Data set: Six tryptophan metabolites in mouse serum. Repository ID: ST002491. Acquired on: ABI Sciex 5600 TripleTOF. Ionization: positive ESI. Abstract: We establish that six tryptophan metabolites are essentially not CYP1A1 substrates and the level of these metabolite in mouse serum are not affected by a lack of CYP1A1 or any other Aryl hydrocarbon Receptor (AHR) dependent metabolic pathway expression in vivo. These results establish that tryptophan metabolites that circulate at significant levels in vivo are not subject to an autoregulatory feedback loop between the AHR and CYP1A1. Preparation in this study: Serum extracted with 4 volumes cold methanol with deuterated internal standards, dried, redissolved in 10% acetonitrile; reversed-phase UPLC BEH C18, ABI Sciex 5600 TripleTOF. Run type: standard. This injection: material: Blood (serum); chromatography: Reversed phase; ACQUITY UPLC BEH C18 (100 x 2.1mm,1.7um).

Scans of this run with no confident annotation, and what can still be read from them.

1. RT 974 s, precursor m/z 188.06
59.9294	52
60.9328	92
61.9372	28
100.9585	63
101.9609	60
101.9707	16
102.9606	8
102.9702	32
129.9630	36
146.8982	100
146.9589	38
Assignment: Likely inorganic or metal-containing ion.

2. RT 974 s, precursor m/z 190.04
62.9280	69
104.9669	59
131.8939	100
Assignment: Likely inorganic or metal-containing ion. A better scan would help confirm this.

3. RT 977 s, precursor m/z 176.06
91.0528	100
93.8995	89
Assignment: Likely inorganic or metal-containing ion. A better scan would help confirm this.
